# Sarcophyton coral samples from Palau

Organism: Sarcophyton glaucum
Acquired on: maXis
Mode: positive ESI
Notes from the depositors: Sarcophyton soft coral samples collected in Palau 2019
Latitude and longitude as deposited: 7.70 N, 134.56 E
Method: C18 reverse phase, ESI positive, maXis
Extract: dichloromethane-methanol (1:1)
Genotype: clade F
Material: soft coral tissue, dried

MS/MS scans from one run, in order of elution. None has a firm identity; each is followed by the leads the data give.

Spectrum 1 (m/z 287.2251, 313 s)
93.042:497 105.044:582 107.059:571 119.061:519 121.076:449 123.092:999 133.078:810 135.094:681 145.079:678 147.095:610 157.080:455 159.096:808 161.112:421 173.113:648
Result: Low-mass fragments fit 121.076 C7H9N2+, 119.061 C7H7N2+. No formula scored well. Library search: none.

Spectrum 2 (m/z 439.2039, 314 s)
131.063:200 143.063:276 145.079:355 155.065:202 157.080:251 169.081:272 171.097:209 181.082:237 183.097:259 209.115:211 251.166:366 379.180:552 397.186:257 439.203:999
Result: No formula scored well. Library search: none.

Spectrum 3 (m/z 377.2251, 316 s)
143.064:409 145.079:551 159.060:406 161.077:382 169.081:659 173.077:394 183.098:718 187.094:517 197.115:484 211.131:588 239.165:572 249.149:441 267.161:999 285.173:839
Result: No formula scored well. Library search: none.

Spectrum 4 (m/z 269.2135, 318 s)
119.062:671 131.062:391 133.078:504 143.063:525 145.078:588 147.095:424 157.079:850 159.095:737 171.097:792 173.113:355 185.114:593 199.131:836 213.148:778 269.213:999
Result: No formula scored well. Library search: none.

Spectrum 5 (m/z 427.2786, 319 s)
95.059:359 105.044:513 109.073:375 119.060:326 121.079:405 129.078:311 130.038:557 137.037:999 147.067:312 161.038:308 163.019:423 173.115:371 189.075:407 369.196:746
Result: Low-mass fragments fit 147.067 C7H7N4+, 119.060 C7H7N2+. No formula scored well. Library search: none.

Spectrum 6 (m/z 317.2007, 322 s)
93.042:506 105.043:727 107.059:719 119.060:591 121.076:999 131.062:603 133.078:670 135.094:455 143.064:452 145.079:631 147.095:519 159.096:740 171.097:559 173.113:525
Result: Low-mass fragments fit 121.076 C7H9N2+, 119.060 C7H7N2+. No formula scored well. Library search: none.

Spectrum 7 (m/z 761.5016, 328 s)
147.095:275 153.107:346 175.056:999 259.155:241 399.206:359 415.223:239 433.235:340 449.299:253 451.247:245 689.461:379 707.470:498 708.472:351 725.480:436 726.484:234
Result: Mass differences fit 2 H2O to 725.480, 3 H2O to 707.470. No formula scored well. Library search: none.

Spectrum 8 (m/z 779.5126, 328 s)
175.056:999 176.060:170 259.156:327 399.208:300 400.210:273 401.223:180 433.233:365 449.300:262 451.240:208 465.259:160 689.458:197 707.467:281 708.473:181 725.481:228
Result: Mass differences fit 3 H2O to 725.481. No formula scored well. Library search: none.

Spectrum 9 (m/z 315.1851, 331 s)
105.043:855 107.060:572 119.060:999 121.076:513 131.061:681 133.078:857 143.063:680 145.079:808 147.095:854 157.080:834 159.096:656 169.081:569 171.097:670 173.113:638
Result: Low-mass fragments fit 121.076 C7H9N2+, 119.060 C7H7N2+. No formula scored well. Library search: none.

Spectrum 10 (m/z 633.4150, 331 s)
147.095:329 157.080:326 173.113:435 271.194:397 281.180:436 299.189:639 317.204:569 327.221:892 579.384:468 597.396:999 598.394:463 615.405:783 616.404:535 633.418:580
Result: Tentative composition C40H57O6+. This ion alone may not settle the call. Some main peaks are unassigned, so the spectrum may be mixed.

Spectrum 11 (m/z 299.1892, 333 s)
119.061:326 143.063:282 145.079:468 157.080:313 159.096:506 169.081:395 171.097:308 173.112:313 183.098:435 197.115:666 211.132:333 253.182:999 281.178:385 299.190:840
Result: Mass differences fit H2O to 281.178. No formula scored well. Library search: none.

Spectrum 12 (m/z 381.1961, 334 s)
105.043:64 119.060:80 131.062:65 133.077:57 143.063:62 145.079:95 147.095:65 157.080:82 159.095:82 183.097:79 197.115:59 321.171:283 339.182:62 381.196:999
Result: Low-mass fragments fit 119.060 C7H7N2+. No formula scored well. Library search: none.

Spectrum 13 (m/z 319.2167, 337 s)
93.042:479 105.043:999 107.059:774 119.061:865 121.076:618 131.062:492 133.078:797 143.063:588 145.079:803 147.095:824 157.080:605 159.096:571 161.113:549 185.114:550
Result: Low-mass fragments fit 121.076 C7H9N2+, 119.061 C7H7N2+. No formula scored well. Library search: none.

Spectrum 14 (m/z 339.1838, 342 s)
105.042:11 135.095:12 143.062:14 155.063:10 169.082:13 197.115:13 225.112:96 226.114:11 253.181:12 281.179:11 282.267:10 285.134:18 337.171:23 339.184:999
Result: No formula scored well. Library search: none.

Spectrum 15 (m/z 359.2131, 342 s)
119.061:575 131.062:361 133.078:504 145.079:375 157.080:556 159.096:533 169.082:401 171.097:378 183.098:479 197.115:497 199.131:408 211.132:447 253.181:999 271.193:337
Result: Low-mass fragments fit 119.061 C7H7N2+. No formula scored well. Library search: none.

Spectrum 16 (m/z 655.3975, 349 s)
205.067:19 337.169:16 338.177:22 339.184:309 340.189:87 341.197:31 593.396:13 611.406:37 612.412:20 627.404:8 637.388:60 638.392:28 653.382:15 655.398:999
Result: C40H56NaO6+; most likely C40H56O6 as [M+Na]+. No structure assigned.

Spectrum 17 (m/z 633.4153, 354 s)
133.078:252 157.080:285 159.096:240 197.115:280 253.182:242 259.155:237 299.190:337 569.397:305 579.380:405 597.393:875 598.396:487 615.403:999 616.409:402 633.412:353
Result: The ion is C40H57O6+. This ion alone may not settle the call.

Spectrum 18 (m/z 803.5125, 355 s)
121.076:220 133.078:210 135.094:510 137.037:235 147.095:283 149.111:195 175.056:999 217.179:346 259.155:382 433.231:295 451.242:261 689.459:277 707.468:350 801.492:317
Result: Low-mass fragments fit 121.076 C7H9N2+. No formula scored well. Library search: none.

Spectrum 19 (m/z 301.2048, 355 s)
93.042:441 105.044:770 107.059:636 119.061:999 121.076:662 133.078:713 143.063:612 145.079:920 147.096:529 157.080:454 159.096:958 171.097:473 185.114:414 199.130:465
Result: No formula scored well. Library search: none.

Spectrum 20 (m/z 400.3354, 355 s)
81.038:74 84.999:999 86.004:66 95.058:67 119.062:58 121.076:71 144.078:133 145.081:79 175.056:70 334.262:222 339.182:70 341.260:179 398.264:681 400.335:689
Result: Mass differences fit C3H9N to 341.260. Low-mass fragments fit 121.076 C7H9N2+. No formula scored well. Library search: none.

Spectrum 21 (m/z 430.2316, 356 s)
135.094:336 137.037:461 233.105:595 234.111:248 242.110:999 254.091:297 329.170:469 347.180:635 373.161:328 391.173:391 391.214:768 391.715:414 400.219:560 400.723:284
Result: Mass differences fit CH2O to 400.219. No formula scored well. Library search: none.

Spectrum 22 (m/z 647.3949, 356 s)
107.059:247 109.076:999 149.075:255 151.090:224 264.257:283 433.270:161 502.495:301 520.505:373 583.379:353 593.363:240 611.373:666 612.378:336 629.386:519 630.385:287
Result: Mass differences fit 2 H2O to 611.373, 3 H2O to 593.363, CH2O2 + H2O to 583.379. Low-mass fragments fit 109.076 C6H9N2+. No formula scored well. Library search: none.

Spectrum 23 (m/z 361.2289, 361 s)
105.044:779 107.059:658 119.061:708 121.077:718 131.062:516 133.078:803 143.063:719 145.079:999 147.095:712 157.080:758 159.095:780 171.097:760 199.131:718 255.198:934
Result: Low-mass fragments fit 119.061 C7H7N2+. No formula scored well. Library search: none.

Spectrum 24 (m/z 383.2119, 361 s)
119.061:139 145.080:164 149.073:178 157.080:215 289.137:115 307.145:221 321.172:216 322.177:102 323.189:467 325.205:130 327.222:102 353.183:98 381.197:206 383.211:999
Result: Mass differences fit C2H4O2 to 323.189. Low-mass fragments fit 119.061 C7H7N2+. No formula scored well. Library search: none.

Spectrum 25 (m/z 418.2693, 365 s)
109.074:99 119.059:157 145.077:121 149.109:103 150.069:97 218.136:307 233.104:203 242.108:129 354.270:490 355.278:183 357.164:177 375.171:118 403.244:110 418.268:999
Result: Low-mass fragments fit 145.077 C9H9N2+. No formula scored well. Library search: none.

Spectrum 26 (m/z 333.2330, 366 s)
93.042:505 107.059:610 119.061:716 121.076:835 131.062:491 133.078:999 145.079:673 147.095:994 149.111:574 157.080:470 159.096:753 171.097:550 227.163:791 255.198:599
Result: Low-mass fragments fit 121.076 C7H9N2+, 119.061 C7H7N2+. No formula scored well. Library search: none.

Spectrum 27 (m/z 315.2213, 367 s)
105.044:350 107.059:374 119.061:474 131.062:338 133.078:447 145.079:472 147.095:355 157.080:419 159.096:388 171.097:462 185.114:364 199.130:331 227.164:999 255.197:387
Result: No formula scored well. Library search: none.

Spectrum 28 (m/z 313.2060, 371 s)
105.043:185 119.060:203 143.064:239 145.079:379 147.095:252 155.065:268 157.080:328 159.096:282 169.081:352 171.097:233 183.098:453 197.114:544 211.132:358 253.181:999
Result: No formula scored well. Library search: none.

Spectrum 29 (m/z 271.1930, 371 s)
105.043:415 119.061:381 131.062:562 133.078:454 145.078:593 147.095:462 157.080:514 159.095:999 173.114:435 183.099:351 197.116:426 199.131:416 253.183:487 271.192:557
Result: Mass differences fit H2O to 253.183. Low-mass fragments fit 119.061 C7H7N2+. No formula scored well. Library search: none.
